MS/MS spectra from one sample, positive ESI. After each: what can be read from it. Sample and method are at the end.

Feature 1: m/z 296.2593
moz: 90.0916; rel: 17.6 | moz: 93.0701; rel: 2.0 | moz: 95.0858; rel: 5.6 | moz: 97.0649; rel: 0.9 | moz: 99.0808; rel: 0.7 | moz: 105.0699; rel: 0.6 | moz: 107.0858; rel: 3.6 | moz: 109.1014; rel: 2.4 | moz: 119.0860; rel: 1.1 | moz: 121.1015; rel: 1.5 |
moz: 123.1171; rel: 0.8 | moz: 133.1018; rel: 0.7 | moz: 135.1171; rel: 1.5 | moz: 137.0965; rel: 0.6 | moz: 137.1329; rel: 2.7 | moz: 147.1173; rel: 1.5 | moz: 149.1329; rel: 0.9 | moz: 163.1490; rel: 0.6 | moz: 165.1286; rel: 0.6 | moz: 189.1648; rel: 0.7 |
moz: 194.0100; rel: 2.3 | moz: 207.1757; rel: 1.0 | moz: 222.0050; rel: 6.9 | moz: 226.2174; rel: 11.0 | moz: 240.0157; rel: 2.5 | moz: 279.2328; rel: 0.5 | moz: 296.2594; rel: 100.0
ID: Tentative composition C18H34NO2+. (p = 0.74). Observed at 402 s.
Annotated peaks: 296.2594 C18H34NO2+ (precursor); 226.2174 C14H28NO+ (C4H6O lost); 207.1757 C14H23O+ (C4H11NO lost); 149.1329 C11H17+; 147.1173 C11H15+; 137.1329 C10H17+; 135.1171 C10H15+; 133.1018 C10H13+; 123.1171 C9H15+; 121.1015 C9H13+; 119.0860 C9H11+; 109.1014 C8H13+; 107.0858 C8H11+; 99.0808 C6H11O+; 97.0649 C6H9O+; 95.0858 C7H11+; 93.0701 C7H9+; 90.0916 C4H12NO+

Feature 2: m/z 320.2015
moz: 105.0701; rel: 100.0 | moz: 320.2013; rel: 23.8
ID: Tentative composition C22H26NO+. (p = 0.71). Observed at 406 s.
Annotated peaks: 320.2013 C22H26NO+ (precursor); 105.0701 C8H9+

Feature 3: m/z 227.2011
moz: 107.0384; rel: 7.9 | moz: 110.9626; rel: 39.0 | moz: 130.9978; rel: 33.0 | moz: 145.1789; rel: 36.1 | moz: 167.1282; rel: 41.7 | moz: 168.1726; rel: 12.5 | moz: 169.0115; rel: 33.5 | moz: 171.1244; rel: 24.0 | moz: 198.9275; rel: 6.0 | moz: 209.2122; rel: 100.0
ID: Tentative composition C14H27O2+. A better scan would help confirm this. Some main peaks are unassigned, so the spectrum may be mixed. Observed at 407 s.

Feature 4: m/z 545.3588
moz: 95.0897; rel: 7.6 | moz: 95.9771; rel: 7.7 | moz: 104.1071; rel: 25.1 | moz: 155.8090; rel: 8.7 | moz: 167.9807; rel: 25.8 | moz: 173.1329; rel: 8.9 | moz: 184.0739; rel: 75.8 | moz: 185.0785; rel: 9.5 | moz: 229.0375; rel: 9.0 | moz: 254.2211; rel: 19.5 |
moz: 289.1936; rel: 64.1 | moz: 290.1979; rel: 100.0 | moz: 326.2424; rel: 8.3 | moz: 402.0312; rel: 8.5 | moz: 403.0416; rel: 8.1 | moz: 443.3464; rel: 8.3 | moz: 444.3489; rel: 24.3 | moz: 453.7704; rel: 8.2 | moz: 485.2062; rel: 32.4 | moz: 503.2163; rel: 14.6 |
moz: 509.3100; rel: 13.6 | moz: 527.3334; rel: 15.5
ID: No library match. Formula: undetermined. Small ions: 173.1329 C13H17+, 104.1071 C5H14NO+. Possible markers: 104.1071 (choline). Observed at 410 s.

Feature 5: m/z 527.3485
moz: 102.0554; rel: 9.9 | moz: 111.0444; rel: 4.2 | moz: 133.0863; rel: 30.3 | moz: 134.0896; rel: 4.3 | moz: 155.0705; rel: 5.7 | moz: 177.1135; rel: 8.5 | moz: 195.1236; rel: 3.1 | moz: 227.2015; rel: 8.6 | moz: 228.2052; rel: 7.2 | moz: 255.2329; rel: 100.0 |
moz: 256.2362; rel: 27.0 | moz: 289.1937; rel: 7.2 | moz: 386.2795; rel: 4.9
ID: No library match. Formula: undetermined. Small ions: 155.0705 C8H11O3+, 133.0863 C6H13O3+, 102.0554 C4H8NO2+. Possible markers: 133.0863 (polyethylene glycol unit). Observed at 412 s.

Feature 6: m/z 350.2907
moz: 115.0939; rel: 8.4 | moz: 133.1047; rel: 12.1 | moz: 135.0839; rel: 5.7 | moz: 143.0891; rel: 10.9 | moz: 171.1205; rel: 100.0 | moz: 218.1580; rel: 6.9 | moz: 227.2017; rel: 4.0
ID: Tentative composition C18H40NO5+. Another ion of the same compound would help confirm this. Some main peaks are unassigned, so the spectrum may be mixed. Observed at 415 s.

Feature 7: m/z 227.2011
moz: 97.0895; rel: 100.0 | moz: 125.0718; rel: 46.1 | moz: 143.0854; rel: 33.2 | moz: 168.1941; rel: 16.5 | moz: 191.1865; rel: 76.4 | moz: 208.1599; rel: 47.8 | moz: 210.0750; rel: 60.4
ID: Tentative composition C14H27O2+. Some main peaks are unassigned, so the spectrum may be mixed. Observed at 417 s.

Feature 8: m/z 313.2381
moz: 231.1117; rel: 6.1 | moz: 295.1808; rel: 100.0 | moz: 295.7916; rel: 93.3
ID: Tentative composition C18H33O4+. Some main peaks are unassigned, so the spectrum may be mixed. Observed at 417 s.

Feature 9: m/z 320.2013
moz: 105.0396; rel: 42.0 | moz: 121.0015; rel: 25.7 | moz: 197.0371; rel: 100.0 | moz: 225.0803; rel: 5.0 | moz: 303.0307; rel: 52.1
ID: Tentative composition C22H26NO+. A better scan would help confirm this. Some main peaks are unassigned, so the spectrum may be mixed. Observed at 428 s.

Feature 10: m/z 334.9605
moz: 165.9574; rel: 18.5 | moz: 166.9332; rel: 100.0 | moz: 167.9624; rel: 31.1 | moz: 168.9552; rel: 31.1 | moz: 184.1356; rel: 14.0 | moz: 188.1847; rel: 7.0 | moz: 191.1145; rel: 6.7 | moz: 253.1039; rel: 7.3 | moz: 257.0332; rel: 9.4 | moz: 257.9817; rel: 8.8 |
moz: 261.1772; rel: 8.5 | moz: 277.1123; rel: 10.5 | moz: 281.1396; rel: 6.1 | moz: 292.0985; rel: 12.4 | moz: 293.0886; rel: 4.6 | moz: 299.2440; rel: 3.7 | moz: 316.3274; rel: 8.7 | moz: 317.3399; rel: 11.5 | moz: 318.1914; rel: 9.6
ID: Reads as inorganic or metal-containing ion. A better scan would help confirm this. (p = 0.78). Observed at 430 s.

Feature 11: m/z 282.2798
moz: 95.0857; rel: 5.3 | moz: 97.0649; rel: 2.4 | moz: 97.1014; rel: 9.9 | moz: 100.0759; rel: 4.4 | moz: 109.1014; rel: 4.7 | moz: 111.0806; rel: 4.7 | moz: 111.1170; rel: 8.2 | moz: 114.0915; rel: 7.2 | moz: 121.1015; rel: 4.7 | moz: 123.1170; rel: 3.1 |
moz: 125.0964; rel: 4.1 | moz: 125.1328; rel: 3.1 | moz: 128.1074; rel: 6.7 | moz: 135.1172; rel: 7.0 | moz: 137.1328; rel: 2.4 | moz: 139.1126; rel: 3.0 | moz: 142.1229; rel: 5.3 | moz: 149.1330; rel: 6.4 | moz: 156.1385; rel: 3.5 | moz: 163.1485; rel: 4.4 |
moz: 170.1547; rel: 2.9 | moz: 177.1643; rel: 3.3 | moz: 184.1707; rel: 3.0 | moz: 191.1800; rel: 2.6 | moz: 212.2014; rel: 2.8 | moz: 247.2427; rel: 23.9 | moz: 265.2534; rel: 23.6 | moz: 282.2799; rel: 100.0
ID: Tentatively the lipid FA 18:1 amide (C18H35NO, [M+H]+). (p = 0.61). Observed at 433 s.
Annotated peaks: 282.2799 C18H36NO+ (precursor); 265.2534 C18H33O+ (NH3 lost); 247.2427 C18H31+ (H2O + NH3 lost); 212.2014 C13H26NO+ (C5H10 lost); 184.1707 C11H22NO+ (C7H14 lost); 170.1547 C10H20NO+; 156.1385 C9H18NO+; 149.1330 C11H17+; 142.1229 C8H16NO+; 139.1126 C9H15O+; 137.1328 C10H17+; 135.1172 C10H15+; 128.1074 C7H14NO+; 125.1328 C9H17+; 125.0964 C8H13O+; 123.1170 C9H15+; 121.1015 C9H13+; 114.0915 C6H12NO+; 111.1170 C8H15+; 111.0806 C7H11O+; 109.1014 C8H13+; 100.0759 C5H10NO+; 97.1014 C7H13+; 97.0649 C6H9O+; 95.0857 C7H11+

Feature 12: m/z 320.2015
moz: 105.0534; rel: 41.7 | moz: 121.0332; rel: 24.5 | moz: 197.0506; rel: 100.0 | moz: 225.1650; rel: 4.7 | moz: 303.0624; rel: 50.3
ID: Tentative composition C22H26NO+. A better scan would help confirm this. Some main peaks are unassigned, so the spectrum may be mixed. Observed at 437 s.

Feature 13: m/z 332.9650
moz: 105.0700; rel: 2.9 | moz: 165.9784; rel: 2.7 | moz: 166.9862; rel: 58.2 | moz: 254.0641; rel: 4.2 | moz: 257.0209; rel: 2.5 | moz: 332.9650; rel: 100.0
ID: The ion at 166.9862 would be the monomer if this is a proton-bound dimer. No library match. Formula candidates: C10H6FN2O6S2+ (score 0.71, explains 63%). The first would be C10H5FN2O6S2 as [M+H]+. Observed at 437 s.

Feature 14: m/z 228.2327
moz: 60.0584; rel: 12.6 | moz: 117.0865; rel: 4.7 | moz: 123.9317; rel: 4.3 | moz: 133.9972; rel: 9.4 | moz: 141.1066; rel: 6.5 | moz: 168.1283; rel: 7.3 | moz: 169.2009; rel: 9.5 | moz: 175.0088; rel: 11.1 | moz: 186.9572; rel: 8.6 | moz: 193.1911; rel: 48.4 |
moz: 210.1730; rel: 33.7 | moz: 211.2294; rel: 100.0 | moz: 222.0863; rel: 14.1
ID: Tentative composition C14H30NO+. Observed at 445 s.

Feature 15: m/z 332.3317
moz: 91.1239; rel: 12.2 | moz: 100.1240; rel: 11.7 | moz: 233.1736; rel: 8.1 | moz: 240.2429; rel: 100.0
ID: Tentative composition C23H42N+. Some main peaks are unassigned, so the spectrum may be mixed. Observed at 459 s.

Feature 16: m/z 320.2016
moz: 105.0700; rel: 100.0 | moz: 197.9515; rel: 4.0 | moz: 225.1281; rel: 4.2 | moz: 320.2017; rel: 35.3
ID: Likely formula C22H22O ([M+NH4]+, ion C22H26NO+). A better scan would help confirm this. (p = 0.88). Observed at 462 s.
Chance of each structure for C22H22O [M+NH4]+: 3,4-bis(1-phenylethyl)phenol, CC(c1ccccc1)c1ccc(O)cc1C(C)c1ccccc1 (0.15); 3,5-bis(1-phenylethyl)phenol, CC(c1ccccc1)c1cc(O)cc(C(C)c2ccccc2)c1 (0.06); none of these (0.79)
Annotated peaks: 320.2017 C22H26NO+ (precursor); 225.1281 C16H17O+ (C6H9N lost); 105.0700 C8H9+

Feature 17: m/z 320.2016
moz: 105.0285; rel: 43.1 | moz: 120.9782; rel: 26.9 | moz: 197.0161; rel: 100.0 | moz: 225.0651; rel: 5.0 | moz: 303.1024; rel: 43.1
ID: Tentative composition C22H26NO+. A better scan would help confirm this. Some main peaks are unassigned, so the spectrum may be mixed. Observed at 462 s.

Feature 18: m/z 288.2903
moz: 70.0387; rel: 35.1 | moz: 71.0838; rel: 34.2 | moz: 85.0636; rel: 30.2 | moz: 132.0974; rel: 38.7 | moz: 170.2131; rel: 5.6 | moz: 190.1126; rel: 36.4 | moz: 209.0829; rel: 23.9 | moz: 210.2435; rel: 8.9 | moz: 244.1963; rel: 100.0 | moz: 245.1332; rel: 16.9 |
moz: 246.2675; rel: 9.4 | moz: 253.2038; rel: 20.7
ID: Tentative composition C17H38NO2+. Some main peaks are unassigned, so the spectrum may be mixed. Observed at 464 s.

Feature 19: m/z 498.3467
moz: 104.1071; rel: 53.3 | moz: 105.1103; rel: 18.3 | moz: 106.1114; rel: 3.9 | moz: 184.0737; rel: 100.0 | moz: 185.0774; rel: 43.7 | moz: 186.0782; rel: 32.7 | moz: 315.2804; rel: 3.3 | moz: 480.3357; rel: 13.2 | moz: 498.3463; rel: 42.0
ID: Tentative composition C24H51NO7P+. What was isolated is the M+2 isotope of that ion. (p = 0.85). Observed at 464 s.

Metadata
Organism or sample type: Homo sapiens
Acquired on: LTQ Orbitrap Velos
Material: cells
Strain: HEK293T-ACE2
Treatment: mock infection
Dataset: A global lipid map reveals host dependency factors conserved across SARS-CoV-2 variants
